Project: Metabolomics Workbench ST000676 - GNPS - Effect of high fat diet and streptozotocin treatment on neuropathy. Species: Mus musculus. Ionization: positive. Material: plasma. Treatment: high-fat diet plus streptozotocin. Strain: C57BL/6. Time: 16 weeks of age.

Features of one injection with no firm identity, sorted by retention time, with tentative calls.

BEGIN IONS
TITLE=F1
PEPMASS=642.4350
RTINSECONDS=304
105.0707 11 C8H9+
385.2971 4
505.3591 6
519.3269 3
607.4015 2
625.4075 100 C38H57O7+ loss of NH3
642.4365 58 precursor
END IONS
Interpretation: Tentative composition C38H60NO7+. Estimated probability 0.51.
Chance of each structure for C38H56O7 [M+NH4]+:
  CCCCCCCCCCCCCCCC(=O)OCC(O)C1OC(c2ccc(C)cc2)OC2COC(c3ccc(C)cc3)OC21 (in silico) 0.10
  not listed 0.90

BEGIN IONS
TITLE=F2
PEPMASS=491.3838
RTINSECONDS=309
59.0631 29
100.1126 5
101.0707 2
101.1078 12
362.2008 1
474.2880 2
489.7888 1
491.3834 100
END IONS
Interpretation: By mass alone: 101.1078 C5H13N2+, 101.0707 C4H9N2O+, 100.1126 C6H14N+.

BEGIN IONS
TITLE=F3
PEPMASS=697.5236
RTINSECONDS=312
492.4780 1
514.4594 13
637.3187 1
638.1487 2
638.4521 24 C34H66NNaO6P+ loss of C3H9N
697.5245 100 precursor
END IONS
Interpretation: Likely formula C37H75N2O6P ([M+Na]+, ion C37H75N2NaO6P+). Likely class: Sphingolipids. Estimated probability 0.78.

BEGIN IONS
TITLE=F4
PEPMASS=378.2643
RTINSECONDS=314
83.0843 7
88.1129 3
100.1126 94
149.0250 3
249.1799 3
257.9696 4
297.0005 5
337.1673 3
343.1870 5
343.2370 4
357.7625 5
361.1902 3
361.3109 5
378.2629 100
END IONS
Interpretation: By mass alone: 100.1126 C6H14N+. Candidate ion formulas, none certain: C22H36NO4+, score 0.13.

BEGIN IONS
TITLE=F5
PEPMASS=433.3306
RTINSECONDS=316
57.0722 8
71.0877 14
85.1019 11 C6H13+
99.1178 3 C7H15+
127.1479 6 C9H19+
141.1609 7
149.0226 40 C8H5O3+
275.1666 12
289.1803 18 C18H25O3+ loss of C9H20O
307.2096 4
337.2596 4
416.2087 5
416.2217 6
433.3296 100 precursor
END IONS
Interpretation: Tentative composition C27H45O4+. This spectrum alone may not be enough to confirm it. Estimated probability 0.58.

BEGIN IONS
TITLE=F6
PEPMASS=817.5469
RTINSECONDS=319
163.1114 3
179.1070 2
217.1588 20 C15H21O+
219.1740 82 C15H23O+
260.1639 7 C16H22NO2+
346.1762 24 C18H24N3O4+
508.2780 2
564.3423 91 C33H46N3O5+
632.3326 30 C36H46N3O7+ loss of C12H27N
688.3947 39 C40H54N3O7+ loss of C8H19N
744.4559 24 C44H62N3O7+ loss of C4H11N
782.5089 44 C48H68N3O6+ loss of H2O + NH3
817.5453 100 precursor
END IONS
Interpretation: Likely formula C48H69N3O7 ([M+NH4]+, ion C48H73N4O7+). Likely class: Benzene and substituted derivatives. Estimated probability 0.74.
Chance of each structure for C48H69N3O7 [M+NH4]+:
  CC(C)(C)c1cc(Cn2c(=O)n(Cc3cc(C(C)(C)C)c(O)c(C(C)(C)C)c3)c(=O)n(C(O)c3cc(C(C)(C)C)c(O)c(C(C)(C)C)c3)c2=O)cc(C(C)(C)C)c1O (in silico) 0.12
  CC(C)(C)c1cc(Cn2c(=O)n(Cc3cc(C(C)(C)C)c(O)c(C(C)(C)C)c3)c(=O)n(Cc3cc(C(C)(C)C)c(O)c(C(C)(C)CO)c3)c2=O)cc(C(C)(C)C)c1O (in silico) 0.04
  not listed 0.84

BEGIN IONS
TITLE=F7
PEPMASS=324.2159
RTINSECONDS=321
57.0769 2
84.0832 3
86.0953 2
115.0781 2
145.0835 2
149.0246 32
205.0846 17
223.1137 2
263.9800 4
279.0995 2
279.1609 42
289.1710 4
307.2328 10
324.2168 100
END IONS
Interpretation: Tentative composition C18H30NO4+. This spectrum alone may not be enough to confirm it.

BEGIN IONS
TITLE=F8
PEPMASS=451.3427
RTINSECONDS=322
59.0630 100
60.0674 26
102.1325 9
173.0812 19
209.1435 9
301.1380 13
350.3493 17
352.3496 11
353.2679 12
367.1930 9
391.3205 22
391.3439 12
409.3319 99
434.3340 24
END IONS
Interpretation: Losses from the precursor: C2H2O to 409.3319, C2H4O2 to 391.3205.

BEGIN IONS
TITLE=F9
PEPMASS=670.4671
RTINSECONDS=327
119.0859 23 C9H11+
385.2948 4 C22H41O5+
519.3655 7 C31H51O6+ loss of C9H13NO
533.3505 4
653.4404 100 C40H61O7+ loss of NH3
670.4669 45 precursor
END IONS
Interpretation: Likely formula C40H60O7 ([M+NH4]+, ion C40H64NO7+). Estimated probability 0.79.
Chance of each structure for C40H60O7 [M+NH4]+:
  CCCCCCCCCCCCCCCCCC(=O)OCC(O)C1OC(c2ccc(C)cc2)OC2COC(c3ccc(C)cc3)OC21 0.30
  CCCCCCCCCCCCCCCCCC(=O)OCC(O)C1OC(c2ccc(C)c(C)c2)OC2COC(c3ccccc3)OC21 (in silico) 0.03
  CCCCCCCCCCCCCCCC(=O)OCC(O)C1OC(c2ccc(CC)cc2)OC2COC(c3ccc(CC)cc3)OC21 (in silico) 0.03
  not listed 0.64

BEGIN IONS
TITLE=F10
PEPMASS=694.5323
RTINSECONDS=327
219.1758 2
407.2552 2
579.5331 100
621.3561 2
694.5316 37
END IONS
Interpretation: Composition C37H77NO8P+; not identified further.

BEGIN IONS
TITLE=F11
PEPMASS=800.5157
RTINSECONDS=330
184.0726 2
392.2841 1
393.2904 1
617.4518 10
741.4450 11 C41H67NaO8P+ loss of C3H9N
742.5397 1
800.5217 100 precursor
END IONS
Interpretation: Tentatively the lipid PC 36:6 (C44H76NO8P, [M+Na]+). Estimated probability 0.60.

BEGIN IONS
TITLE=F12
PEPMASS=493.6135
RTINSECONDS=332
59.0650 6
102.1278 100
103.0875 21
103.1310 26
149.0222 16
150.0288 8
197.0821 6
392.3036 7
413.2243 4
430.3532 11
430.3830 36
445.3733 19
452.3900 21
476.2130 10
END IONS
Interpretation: By mass alone: 103.0875 C4H11N2O+, 102.1278 C6H16N+.

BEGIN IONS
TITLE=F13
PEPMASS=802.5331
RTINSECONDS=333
146.9809 1 C2H5NaO4P+
184.0729 2
597.4891 1
619.4665 10
743.4592 12 C41H69NaO8P+ loss of C3H9N
802.5345 100 precursor
END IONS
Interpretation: Probably PC 36:5, C44H78NO8P, as [M+Na]+. Estimated probability 0.86.

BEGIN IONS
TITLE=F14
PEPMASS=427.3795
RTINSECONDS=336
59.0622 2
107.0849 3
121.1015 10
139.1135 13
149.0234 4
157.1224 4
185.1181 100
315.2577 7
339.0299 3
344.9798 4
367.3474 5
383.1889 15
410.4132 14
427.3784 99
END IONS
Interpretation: Candidate ion formulas, none certain: C26H51O4+, score 0.54. Top candidate: [M+H]+ of C26H50O4. Under C26H51O4+: peaks explained: 185.1181 C10H17O3+, 121.1015 C9H13+.

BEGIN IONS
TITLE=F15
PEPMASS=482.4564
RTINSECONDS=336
204.1056 2
212.1276 4
252.2682 7 C17H34N+
264.2689 78 C18H34N+
282.2744 10
414.2724 4
429.4651 3
441.2983 5
446.4277 10
447.4045 7
464.4438 100 C30H58NO2+ loss of H2O
465.3739 4
465.4366 4
482.4615 39 precursor
END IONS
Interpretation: Tentatively the lipid Cer 30:1;O2 (C30H59NO3, [M+H]+). Estimated probability 0.63.

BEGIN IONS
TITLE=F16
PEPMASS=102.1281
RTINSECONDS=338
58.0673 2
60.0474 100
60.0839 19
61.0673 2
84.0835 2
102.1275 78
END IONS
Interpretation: Tentative composition C6H16N+. Some main peaks are unassigned, so the spectrum may be mixed.

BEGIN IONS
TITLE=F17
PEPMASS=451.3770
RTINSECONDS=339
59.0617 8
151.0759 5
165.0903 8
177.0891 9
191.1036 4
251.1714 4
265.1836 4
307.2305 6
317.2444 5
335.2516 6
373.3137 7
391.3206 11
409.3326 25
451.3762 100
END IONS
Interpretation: Tentative composition C28H51O4+.

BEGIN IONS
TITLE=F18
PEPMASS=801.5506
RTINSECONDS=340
203.1430 7 C14H19O+
219.1739 100 C15H23O+
219.7923 4
220.0285 6
220.1443 8 C12H18N3O+
220.2575 2
560.2727 3
566.3597 4
616.3370 3
672.3984 4 C40H54N3O6+ loss of C8H19N
728.4628 15 C44H62N3O6+ loss of C4H11N
784.5237 49 C48H70N3O6+ loss of NH3
798.9954 5
801.5503 62 precursor
END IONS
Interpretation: Tentatively Irganox 3114, CC(C)(C)c1cc(Cn2c(=O)n(Cc3cc(C(C)(C)C)c(O)c(C(C)(C)C)c3)c(=O)n(Cc3cc(C(C)(C)C)c(O)c(C(C)(C)C)c3)c2=O)cc(C(C)(C)C)c1O (C48H69N3O6, [M+NH4]+). Likely class: Benzene and substituted derivatives. Estimated probability 0.66.
Chance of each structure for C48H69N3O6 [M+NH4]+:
  Irganox 3114, CC(C)(C)c1cc(Cn2c(=O)n(Cc3cc(C(C)(C)C)c(O)c(C(C)(C)C)c3)c(=O)n(Cc3cc(C(C)(C)C)c(O)c(C(C)(C)C)c3)c2=O)cc(C(C)(C)C)c1O 0.66
  not listed 0.34

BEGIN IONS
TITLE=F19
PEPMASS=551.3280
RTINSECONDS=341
327.0772 16 C18H16O4P+
383.1388 28 C22H24O4P+ loss of C12H24
439.2023 72 C26H32O4P+ loss of C8H16
495.2631 52 C30H40O4P+ loss of C4H8
551.3268 100 precursor
END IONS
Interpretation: Tentatively bis(2,4-ditert-butylphenyl) phenyl phosphate, CC(C)(C)c1ccc(OP(=O)(Oc2ccccc2)Oc2ccc(C(C)(C)C)cc2C(C)(C)C)c(C(C)(C)C)c1 (C34H47O4P, [M+H]+). Likely class: Organic phosphoric acids and derivatives. Estimated probability 0.55.
Chance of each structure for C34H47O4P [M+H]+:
  bis(2,4-ditert-butylphenyl) phenyl phosphate, CC(C)(C)c1ccc(OP(=O)(Oc2ccccc2)Oc2ccc(C(C)(C)C)cc2C(C)(C)C)c(C(C)(C)C)c1 0.55
  not listed 0.45

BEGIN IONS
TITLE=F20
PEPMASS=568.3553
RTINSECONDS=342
327.0788 6 C18H16O4P+
383.1405 14 C22H24O4P+ loss of C12H27N
439.2030 46 C26H32O4P+ loss of C8H19N
495.2648 41 C30H40O4P+ loss of C4H11N
551.3276 100 C34H48O4P+ loss of NH3
568.3522 17 precursor
END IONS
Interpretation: Likely formula C34H47O4P ([M+NH4]+, ion C34H51NO4P+). Estimated probability 0.90.
Chance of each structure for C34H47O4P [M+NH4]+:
  bis(2,4-ditert-butylphenyl) phenyl phosphate, CC(C)(C)c1ccc(OP(=O)(Oc2ccccc2)Oc2ccc(C(C)(C)C)cc2C(C)(C)C)c(C(C)(C)C)c1 0.22
  CC(C)(C)c1ccc(OP(=O)(Oc2ccc(C(C)(C)C)cc2)Oc2ccc(C(C)(C)C)cc2C(C)(C)C)cc1 (in silico) 0.12
  not listed 0.66

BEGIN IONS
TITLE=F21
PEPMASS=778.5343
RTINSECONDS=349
146.9821 1 C2H5NaO4P+
184.0734 1
573.4870 3
595.4690 11
719.4617 15 C39H69NaO8P+ loss of C3H9N
776.0536 1
778.5342 100 precursor
END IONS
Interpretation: Tentative composition C42H78NNaO8P+. Estimated probability 0.51.

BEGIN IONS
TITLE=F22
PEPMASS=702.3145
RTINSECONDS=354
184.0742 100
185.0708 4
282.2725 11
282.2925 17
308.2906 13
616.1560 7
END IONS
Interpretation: Not annotated.

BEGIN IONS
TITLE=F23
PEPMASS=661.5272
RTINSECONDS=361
264.2681 10 C18H34N+
280.2611 4
502.4955 36 C34H64NO+ loss of C2H10NO5P
520.5092 100 C34H66NO2+ loss of C2H8NO4P
600.4763 5 C34H67NO5P+ loss of C2H7NO
643.5167 14 C36H72N2O5P+ loss of H2O
661.5262 96 precursor
END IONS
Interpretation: Probably PE-Cer 34:1;O2, C36H73N2O6P, as [M+H]+. Estimated probability 0.73.

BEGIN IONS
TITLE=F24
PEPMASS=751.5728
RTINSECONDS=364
568.5042 13
692.4996 22 C38H72NNaO6P+ loss of C3H9N
751.5717 100 precursor
END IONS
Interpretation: Lipid SM 36:2;O2 (C41H81N2O6P, [M+Na]+); chains and positions are not fixed. Estimated probability 0.96.

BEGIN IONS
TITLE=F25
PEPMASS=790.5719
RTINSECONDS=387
184.0730 19 C5H15NO4P+
550.3300 1
649.5190 32
788.0525 1
790.5679 100 precursor
END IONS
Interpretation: Probably PC O-38:7, C46H80NO7P, as [M+H]+. Estimated probability 0.85.

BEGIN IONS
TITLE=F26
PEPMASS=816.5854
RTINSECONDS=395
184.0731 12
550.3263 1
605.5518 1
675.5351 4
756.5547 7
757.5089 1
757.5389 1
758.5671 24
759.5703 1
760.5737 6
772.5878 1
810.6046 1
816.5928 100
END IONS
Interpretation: Composition C48H83NO7P+; not identified further.

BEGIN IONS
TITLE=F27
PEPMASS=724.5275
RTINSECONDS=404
203.1786 3 C15H23+
266.2835 3 C18H36N+
269.2266 3 C20H29+
279.2681 4 C19H35O+
361.2732 75 C23H37O3+
364.2602 47 C18H39NO4P+
438.2977 2
484.2814 9 C25H43NO6P+
583.5074 30 C39H67O3+ loss of C2H8NO4P
706.5140 5 C41H73NO6P+ loss of H2O
724.5255 100 precursor
END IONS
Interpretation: Tentatively the lipid PE O-36:5 (C41H74NO7P, [M+H]+). Estimated probability 0.59.

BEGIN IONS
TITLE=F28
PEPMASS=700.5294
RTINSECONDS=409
266.2845 1
279.2668 2 C19H35O+
313.2741 1
337.2736 43 C21H37O3+
364.2617 18
460.2805 3 C23H43NO6P+
537.4844 1
559.5096 12 C37H67O3+ loss of C2H8NO4P
682.5135 1
700.5260 100 precursor
END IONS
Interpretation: Tentatively the lipid PE O-34:3 (C39H74NO7P, [M+H]+). Estimated probability 0.58.

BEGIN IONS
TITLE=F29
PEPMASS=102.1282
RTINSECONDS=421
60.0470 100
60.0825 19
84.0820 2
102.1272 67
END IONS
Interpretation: Tentative composition C6H16N+.
